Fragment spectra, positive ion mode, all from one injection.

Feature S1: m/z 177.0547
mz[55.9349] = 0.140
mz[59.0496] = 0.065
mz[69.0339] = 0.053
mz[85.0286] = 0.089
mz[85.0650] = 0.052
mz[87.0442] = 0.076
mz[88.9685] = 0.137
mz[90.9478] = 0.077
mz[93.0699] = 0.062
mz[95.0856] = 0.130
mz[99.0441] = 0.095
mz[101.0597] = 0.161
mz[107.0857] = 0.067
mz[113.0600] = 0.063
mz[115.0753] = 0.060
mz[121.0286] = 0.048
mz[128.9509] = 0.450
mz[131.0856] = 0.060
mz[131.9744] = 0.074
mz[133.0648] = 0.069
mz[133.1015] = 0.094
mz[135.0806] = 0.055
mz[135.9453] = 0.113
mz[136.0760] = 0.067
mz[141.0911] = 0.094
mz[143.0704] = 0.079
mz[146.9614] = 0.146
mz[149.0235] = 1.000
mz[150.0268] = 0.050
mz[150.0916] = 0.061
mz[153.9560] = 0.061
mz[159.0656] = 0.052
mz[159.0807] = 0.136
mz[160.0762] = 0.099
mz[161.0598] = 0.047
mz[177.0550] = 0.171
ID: The ion is C10H9O3+. May be an in-source fragment. RT = 69 s

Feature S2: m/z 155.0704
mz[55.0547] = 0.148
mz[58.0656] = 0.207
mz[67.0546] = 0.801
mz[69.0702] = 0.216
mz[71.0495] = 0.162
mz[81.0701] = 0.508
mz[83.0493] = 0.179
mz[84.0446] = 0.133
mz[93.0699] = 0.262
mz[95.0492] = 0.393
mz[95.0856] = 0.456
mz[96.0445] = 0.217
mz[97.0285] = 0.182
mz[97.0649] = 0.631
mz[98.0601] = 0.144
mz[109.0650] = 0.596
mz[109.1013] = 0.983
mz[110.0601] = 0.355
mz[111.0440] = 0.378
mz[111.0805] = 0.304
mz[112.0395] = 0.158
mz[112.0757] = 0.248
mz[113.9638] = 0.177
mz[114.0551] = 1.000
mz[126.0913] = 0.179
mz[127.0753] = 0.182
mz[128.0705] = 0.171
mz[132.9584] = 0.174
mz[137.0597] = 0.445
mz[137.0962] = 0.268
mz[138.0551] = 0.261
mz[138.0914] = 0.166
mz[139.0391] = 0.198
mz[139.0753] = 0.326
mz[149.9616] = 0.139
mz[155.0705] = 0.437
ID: Likely formula C8H10O3 ([M+H]+, ion C8H11O3+). RT = 79 s.
Peaks:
155.0705 = C8H11O3+ (precursor)
139.0391 = C7H7O3+ loss of CH4
137.0597 = C8H9O2+ loss of H2O
127.0753 = C7H11O2+ loss of CO
111.0805 = C7H11O+ loss of CO2
111.0440 = C6H7O2+ loss of C2H4O
109.0650 = C7H9O+ loss of CH2O2
97.0649 = C6H9O+ loss of C2H2O2
97.0285 = C5H5O2+ loss of C3H6O
95.0492 = C6H7O+ loss of C2H4O2
93.0699 = C7H9+ loss of CH2O3
83.0493 = C5H7O+ loss of C3H4O2
81.0701 = C6H9+ loss of C2H2O3
71.0495 = C4H7O+ loss of C4H4O2
69.0702 = C5H9+ loss of C3H2O3
67.0546 = C5H7+ loss of C3H4O3
55.0547 = C4H7+ loss of C4H4O3

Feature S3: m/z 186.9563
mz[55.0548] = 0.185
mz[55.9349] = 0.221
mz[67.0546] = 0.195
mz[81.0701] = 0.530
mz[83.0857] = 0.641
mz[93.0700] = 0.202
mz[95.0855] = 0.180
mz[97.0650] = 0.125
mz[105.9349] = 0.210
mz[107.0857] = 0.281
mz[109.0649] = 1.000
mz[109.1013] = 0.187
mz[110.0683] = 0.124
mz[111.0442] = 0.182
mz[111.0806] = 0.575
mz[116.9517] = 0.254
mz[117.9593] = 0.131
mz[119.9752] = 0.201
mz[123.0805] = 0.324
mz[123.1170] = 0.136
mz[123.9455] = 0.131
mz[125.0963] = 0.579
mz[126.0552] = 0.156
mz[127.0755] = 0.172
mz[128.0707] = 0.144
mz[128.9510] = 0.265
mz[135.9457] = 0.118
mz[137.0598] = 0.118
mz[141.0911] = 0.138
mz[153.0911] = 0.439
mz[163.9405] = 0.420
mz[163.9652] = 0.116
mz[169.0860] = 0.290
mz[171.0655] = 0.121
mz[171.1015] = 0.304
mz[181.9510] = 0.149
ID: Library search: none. No confident formula. RT = 85 s

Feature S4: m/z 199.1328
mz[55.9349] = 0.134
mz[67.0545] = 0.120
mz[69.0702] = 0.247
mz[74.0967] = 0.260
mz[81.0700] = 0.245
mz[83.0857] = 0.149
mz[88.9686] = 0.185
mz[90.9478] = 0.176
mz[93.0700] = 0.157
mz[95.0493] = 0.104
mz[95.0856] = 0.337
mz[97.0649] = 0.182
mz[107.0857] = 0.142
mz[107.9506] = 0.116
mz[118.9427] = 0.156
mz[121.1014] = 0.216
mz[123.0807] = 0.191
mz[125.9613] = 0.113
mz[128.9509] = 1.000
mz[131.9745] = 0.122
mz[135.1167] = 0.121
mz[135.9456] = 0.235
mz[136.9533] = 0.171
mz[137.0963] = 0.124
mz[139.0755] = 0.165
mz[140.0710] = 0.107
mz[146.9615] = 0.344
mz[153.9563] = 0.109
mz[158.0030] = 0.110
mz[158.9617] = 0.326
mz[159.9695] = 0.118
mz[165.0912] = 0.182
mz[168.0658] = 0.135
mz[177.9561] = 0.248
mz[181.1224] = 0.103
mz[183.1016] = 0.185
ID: Best ion formula, uncertain: C11H19O3+. This ion alone may not settle the call. Some main peaks are unassigned, so the spectrum may be mixed. RT = 86 s

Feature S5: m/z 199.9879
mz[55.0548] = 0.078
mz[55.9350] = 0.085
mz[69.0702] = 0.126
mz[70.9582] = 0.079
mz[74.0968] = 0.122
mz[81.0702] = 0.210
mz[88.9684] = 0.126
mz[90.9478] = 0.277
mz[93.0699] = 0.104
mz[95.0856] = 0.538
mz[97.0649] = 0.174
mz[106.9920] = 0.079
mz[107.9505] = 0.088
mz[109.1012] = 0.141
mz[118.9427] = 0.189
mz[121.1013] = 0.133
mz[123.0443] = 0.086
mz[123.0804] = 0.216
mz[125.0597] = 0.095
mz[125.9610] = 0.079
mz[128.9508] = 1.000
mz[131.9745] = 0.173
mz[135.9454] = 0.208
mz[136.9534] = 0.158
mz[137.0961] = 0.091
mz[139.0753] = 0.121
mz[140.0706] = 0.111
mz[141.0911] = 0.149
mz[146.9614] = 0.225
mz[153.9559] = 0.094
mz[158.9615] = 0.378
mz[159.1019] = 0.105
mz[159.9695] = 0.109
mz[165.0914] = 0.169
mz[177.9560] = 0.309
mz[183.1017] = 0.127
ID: Likely iron adduct ion: FeC5H8N2O3+. RT = 91 s

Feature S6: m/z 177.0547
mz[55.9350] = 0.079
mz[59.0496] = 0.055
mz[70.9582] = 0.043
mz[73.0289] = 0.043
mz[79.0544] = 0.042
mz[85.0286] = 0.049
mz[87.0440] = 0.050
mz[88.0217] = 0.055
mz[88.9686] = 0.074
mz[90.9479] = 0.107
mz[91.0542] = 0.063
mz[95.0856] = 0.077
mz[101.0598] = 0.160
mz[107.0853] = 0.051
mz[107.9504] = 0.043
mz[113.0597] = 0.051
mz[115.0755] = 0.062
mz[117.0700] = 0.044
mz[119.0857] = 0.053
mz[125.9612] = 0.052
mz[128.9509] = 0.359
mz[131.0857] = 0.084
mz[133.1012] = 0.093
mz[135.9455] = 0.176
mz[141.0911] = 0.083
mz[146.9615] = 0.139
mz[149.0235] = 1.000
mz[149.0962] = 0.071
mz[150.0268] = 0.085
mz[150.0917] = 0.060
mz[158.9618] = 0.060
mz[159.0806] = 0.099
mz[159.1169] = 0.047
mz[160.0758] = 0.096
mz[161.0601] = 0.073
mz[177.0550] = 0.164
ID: Likely formula C10H8O3 ([M+H]+, ion C10H9O3+). RT = 97 s.
Peaks:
177.0550 = C10H9O3+ (precursor)
149.0235 = C8H5O3+ loss of C2H4
91.0542 = C7H7+ loss of C3H2O3
85.0286 = C4H5O2+ loss of C6H4O
79.0544 = C6H7+ loss of C4H2O3
73.0289 = C3H5O2+ loss of C7H4O

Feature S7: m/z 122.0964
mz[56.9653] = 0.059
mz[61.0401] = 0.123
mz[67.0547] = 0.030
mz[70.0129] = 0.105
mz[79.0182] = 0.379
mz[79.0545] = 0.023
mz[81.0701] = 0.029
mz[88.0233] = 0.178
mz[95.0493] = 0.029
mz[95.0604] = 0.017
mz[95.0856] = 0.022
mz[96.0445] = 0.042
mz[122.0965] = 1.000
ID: Best ion formula, uncertain: C8H12N+. This spectrum alone may not be enough to confirm it. RT = 102 s

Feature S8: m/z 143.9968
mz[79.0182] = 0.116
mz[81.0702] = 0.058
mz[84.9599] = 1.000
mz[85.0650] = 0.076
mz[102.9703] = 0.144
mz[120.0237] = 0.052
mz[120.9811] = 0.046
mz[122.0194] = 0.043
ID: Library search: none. No confident formula. Low-mass fragments fit 79.0182 C5H3O+. RT = 109 s

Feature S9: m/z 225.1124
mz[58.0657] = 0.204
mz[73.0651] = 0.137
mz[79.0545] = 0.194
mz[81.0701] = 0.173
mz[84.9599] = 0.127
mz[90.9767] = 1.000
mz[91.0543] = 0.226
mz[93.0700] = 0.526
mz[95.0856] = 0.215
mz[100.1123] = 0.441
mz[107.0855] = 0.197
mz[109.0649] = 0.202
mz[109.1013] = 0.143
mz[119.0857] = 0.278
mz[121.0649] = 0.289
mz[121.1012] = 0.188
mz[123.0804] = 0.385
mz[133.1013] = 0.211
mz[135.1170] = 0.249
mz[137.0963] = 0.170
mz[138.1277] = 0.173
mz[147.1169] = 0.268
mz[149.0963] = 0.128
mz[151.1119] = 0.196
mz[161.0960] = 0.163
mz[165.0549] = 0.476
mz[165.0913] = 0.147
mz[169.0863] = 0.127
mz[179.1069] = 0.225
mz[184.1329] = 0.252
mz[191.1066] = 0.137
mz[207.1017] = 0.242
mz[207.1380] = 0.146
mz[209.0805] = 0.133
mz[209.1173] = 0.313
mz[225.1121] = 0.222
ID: Likely formula C12H16O4 ([M+H]+, ion C12H17O4+). RT = 110 s.
Peaks:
225.1121 = C12H17O4+ (precursor)
209.0805 = C11H13O4+ loss of CH4
207.1017 = C12H15O3+ loss of H2O
179.1069 = C11H15O2+ loss of CH2O2
169.0863 = C9H13O3+ loss of C3H4O
165.0913 = C10H13O2+ loss of C2H4O2
165.0549 = C9H9O3+ loss of C3H8O
161.0960 = C11H13O+ loss of CH2O2 + H2O
151.1119 = C10H15O+ loss of C2H2O3
149.0963 = C10H13O+ loss of C2H4O3
147.1169 = C11H15+ loss of CH2O4
137.0963 = C9H13O+ loss of C3H4O3
135.1170 = C10H15+ loss of C2H2O4
133.1013 = C10H13+ loss of C2H4O4
123.0804 = C8H11O+ loss of C4H6O3
121.1012 = C9H13+ loss of C3H4O4
121.0649 = C8H9O+ loss of C4H8O3
119.0857 = C9H11+ loss of C3H6O4
109.1013 = C8H13+ loss of C4H4O4
109.0649 = C7H9O+ loss of C5H8O3
107.0855 = C8H11+ loss of C4H6O4
95.0856 = C7H11+ loss of C5H6O4
93.0700 = C7H9+ loss of C5H8O4
91.0543 = C7H7+ loss of C5H10O4
81.0701 = C6H9+ loss of C6H8O4
79.0545 = C6H7+ loss of C6H10O4
73.0651 = C4H9O+ loss of C8H8O3

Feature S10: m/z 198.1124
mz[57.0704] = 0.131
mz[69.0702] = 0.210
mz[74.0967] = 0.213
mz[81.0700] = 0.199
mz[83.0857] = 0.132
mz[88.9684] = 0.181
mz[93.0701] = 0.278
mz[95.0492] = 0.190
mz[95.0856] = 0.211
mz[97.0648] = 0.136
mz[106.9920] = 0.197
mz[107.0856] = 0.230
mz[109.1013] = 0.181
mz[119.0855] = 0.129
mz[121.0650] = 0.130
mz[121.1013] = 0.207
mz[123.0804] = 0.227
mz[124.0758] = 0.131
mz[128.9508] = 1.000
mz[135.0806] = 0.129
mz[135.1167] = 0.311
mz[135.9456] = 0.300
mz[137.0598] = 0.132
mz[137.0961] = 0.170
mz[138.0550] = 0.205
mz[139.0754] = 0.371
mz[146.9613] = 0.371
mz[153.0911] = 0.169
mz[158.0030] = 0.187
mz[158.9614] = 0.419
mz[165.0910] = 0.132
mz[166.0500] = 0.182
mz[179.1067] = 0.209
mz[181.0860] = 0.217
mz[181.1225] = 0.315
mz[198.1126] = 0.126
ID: Best ion formula, uncertain: C10H16NO3+. RT = 118 s.
Peaks:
198.1126 = C10H16NO3+ (precursor)
181.0860 = C10H13O3+ loss of NH3
153.0911 = C9H13O2+ loss of CH3NO
139.0754 = C8H11O2+ loss of C2H5NO
137.0961 = C9H13O+ loss of CH3NO2
137.0598 = C8H9O2+ loss of C2H7NO
135.0806 = C9H11O+ loss of CH5NO2
123.0804 = C8H11O+ loss of C2H5NO2
121.1013 = C9H13+ loss of CH3NO3
121.0650 = C8H9O+ loss of C2H7NO2
119.0855 = C9H11+ loss of CH5NO3
109.1013 = C8H13+ loss of C2H3NO3
107.0856 = C8H11+ loss of C2H5NO3
97.0648 = C6H9O+ loss of C4H7NO2
95.0856 = C7H11+ loss of C3H5NO3
95.0492 = C6H7O+ loss of C4H9NO2
93.0701 = C7H9+ loss of C3H7NO3
83.0857 = C6H11+ loss of C4H5NO3
81.0700 = C6H9+ loss of C4H7NO3
69.0702 = C5H9+ loss of C5H7NO3
57.0704 = C4H9+ loss of C6H7NO3

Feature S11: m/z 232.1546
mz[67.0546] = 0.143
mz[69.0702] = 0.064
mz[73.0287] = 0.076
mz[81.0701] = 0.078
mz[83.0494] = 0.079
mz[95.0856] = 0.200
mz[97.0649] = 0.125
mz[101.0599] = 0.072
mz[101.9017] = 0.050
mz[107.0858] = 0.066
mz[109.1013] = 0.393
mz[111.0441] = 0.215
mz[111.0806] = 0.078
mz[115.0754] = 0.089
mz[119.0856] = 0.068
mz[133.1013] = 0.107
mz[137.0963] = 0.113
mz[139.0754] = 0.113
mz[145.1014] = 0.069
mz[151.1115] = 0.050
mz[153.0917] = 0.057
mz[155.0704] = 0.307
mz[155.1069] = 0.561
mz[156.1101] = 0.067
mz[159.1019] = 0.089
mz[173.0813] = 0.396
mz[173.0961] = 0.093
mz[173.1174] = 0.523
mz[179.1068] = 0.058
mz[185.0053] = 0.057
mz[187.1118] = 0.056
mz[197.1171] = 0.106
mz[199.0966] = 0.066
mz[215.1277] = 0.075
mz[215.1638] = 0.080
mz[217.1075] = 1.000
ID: Likely formula C11H18O4 ([M+NH4]+, ion C11H22NO4+). RT = 119 s.
Peaks:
215.1277 = C11H19O4+ loss of NH3
197.1171 = C11H17O3+ loss of H2O + NH3
179.1068 = C11H15O2+ loss of 2 H2O + NH3
173.1174 = C9H17O3+ loss of C2H5NO
173.0813 = C8H13O4+ loss of C3H9N
159.1019 = C8H15O3+ loss of C3H7NO
155.1069 = C9H15O2+ loss of C2H7NO2
155.0704 = C8H11O3+ loss of C3H11NO
153.0917 = C9H13O2+ loss of C2H9NO2
151.1115 = C10H15O+ loss of CH7NO3
139.0754 = C8H11O2+ loss of C3H11NO2
137.0963 = C9H13O+ loss of C2H9NO3
133.1013 = C10H13+ loss of CH9NO4
119.0856 = C9H11+ loss of C2H11NO4
115.0754 = C6H11O2+ loss of C5H11NO2
111.0806 = C7H11O+ loss of C4H11NO3
111.0441 = C6H7O2+ loss of C5H15NO2
109.1013 = C8H13+ loss of C3H9NO4
107.0858 = C8H11+ loss of C3H11NO4
101.0599 = C5H9O2+ loss of C6H13NO2
97.0649 = C6H9O+ loss of C5H13NO3
95.0856 = C7H11+ loss of C4H11NO4
83.0494 = C5H7O+ loss of C6H15NO3
81.0701 = C6H9+ loss of C5H13NO4
73.0287 = C3H5O2+ loss of C8H17NO2
69.0702 = C5H9+ loss of C6H13NO4
67.0546 = C5H7+ loss of C6H15NO4

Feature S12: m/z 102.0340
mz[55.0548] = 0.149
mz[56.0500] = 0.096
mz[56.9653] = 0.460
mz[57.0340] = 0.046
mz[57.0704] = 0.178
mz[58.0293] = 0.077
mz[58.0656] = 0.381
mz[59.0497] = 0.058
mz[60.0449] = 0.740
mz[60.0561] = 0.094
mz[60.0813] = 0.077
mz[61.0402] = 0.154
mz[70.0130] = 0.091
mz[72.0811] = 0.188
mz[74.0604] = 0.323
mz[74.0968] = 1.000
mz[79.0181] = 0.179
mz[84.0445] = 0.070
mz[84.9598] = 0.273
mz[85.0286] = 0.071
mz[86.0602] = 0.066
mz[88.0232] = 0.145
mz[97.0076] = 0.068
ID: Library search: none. No confident formula. RT = 119 s

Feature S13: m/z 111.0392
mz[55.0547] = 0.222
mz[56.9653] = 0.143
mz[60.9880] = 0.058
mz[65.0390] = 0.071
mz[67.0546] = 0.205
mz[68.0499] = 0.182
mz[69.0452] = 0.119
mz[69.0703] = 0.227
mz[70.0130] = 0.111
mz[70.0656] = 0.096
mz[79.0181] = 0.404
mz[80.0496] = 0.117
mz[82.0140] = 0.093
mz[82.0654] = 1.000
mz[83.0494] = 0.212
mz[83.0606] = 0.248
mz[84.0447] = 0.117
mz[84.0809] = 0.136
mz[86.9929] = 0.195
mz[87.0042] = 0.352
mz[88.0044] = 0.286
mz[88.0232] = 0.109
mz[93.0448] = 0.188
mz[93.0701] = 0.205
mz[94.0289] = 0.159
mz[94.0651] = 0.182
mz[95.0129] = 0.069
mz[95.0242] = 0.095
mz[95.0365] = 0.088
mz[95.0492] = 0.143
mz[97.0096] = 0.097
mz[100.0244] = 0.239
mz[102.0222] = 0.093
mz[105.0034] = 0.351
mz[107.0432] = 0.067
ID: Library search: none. No confident formula. RT = 121 s

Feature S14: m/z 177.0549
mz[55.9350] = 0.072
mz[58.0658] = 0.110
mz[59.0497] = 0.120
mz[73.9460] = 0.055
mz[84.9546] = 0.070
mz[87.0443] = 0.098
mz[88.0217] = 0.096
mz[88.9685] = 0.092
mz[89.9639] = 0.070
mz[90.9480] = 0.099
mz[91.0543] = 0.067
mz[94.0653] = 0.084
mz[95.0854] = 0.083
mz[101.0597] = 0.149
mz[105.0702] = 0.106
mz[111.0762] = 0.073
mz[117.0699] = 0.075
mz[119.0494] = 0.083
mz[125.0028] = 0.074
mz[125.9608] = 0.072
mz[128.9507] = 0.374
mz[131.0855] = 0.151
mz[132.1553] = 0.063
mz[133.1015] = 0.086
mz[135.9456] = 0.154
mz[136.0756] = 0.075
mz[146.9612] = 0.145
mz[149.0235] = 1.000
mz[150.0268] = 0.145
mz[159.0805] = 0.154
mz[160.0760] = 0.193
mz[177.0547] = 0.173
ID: Likely formula C10H8O3 ([M+H]+, ion C10H9O3+). RT = 137 s

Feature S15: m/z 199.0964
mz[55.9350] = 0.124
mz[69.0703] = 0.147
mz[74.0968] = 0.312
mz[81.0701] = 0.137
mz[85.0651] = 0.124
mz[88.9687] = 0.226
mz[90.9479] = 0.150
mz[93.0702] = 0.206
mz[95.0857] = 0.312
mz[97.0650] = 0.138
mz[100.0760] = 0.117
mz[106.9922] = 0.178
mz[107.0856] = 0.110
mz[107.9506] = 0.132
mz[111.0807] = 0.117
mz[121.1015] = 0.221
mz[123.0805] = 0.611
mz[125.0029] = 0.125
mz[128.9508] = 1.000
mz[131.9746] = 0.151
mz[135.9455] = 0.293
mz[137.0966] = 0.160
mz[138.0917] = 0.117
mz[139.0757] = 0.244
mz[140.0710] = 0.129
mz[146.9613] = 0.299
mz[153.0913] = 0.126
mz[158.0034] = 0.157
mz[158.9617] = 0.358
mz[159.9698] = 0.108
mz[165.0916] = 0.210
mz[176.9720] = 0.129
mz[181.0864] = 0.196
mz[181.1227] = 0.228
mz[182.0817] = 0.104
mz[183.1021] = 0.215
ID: Best ion formula, uncertain: C10H15O4+. Some main peaks are unassigned, so the spectrum may be mixed. RT = 152 s

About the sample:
Acquired on: Q Exactive
Study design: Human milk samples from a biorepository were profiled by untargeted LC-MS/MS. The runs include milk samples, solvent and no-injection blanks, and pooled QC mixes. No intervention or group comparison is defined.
Method: no injection blank
Run type: blank
MassIVE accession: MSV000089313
